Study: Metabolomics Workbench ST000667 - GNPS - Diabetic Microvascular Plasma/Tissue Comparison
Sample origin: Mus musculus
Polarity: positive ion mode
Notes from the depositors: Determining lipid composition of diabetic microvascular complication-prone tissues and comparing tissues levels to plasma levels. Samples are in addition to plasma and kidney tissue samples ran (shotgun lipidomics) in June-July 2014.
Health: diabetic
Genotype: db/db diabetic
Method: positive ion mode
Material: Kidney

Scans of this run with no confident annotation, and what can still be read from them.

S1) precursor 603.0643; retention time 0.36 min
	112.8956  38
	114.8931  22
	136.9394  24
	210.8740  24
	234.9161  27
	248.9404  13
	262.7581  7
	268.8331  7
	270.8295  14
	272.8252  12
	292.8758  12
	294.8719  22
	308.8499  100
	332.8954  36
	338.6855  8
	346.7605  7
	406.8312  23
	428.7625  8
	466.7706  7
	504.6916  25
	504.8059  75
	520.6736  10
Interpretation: Reads as inorganic or metal-containing ion. Estimated probability 0.80.

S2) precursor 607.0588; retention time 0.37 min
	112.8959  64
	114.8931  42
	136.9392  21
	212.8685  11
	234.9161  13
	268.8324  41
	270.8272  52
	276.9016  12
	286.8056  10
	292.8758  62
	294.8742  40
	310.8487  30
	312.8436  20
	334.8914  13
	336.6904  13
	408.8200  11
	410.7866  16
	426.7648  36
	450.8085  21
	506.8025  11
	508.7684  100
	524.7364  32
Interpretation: Reads as inorganic or metal-containing ion. Estimated probability 0.80.

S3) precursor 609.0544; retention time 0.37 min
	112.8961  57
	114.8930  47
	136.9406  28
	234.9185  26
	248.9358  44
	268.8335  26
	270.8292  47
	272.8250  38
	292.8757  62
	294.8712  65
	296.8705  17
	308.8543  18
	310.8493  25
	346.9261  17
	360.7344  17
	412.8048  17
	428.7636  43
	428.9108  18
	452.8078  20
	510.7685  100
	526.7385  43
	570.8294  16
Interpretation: Reads as inorganic or metal-containing ion. Estimated probability 0.80.

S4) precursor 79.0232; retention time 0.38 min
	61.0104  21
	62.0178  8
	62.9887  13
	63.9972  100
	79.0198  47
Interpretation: Tentatively Dimethyl sulfoxide, C[S+](C)[O-] or a related isomer (C2H6OS, [M+H]+). Estimated probability 0.53.
Structure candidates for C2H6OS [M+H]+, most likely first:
- Dimethyl sulfoxide, C[S+](C)[O-] 0.18
- 2-Mercaptoethanol, OCCS 0.04
- not listed 0.78

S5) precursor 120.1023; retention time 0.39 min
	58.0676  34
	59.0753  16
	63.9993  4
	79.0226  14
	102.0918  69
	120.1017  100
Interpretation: Tentative composition C5H14NO2+. The call may need more than this one scan. Estimated probability 0.66.
Structure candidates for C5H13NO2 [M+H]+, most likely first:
- 1-hydroxy-2-(trimethylazaniumyl)ethanolate, C[N+](C)(C)CC([O-])O 0.29
- not listed 0.71

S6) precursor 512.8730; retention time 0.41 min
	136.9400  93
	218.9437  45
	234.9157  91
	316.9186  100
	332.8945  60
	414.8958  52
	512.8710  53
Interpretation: Reads as inorganic or metal-containing ion. Estimated probability 0.80.

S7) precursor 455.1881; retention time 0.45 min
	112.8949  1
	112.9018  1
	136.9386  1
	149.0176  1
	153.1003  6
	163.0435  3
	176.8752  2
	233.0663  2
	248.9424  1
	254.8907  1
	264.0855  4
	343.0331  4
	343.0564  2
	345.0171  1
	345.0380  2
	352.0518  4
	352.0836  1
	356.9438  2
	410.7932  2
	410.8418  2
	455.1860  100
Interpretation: Composition C20H32NaO10+; not identified further. This ion alone may not settle the call.

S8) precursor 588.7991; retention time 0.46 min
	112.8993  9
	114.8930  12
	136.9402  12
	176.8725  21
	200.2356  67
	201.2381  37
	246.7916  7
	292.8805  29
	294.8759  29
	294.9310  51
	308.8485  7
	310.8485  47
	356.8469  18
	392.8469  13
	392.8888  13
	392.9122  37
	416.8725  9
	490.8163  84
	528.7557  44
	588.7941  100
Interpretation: Reads as inorganic or metal-containing ion. This scan alone may not settle the call. Estimated probability 0.70.

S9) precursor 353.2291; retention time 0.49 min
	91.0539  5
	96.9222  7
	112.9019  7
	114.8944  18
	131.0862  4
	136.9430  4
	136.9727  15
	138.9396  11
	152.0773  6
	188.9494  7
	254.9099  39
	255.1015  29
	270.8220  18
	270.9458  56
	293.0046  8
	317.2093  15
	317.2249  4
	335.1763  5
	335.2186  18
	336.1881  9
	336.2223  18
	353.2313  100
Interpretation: Precursor loses 2 H2O to 317.2093. Small ions: 131.0862 C10H11+.

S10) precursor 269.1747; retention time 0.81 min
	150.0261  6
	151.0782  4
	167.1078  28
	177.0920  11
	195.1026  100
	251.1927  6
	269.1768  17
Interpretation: Tentative composition C15H25O4+. Estimated probability 0.53.

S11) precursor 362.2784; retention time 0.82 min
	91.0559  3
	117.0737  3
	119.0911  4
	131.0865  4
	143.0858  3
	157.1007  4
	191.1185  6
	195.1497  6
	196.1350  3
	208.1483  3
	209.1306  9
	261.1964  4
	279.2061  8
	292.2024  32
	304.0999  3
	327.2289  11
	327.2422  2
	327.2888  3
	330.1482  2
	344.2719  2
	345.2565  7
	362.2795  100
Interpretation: Tentative composition C21H36N3O2+. Estimated probability 0.54.

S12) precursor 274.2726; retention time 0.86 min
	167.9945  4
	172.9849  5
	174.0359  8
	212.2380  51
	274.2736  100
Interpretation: Tentative composition C16H36NO2+. Estimated probability 0.78.

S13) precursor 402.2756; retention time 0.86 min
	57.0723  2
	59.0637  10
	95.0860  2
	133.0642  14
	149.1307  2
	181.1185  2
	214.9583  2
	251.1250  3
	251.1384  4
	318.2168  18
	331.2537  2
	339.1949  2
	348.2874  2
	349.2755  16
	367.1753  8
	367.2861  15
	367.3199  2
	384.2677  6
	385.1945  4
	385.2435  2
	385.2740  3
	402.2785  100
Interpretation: Precursor loses H2O to 384.2677. Small ions: 95.0860 C7H11+.

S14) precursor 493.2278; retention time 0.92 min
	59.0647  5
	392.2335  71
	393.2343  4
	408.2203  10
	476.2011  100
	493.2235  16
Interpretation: Tentative formulas, best first: C24H31F2N4O5+ (score 0.15, explains 77%).

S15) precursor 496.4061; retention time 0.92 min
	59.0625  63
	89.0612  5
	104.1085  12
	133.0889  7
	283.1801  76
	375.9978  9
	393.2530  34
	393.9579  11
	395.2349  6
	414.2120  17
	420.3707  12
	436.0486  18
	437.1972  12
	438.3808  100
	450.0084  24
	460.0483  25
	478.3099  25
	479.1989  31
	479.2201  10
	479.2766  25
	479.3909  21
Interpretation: Small ions: 104.1085 C5H14NO+, 89.0612 C4H9O2+.
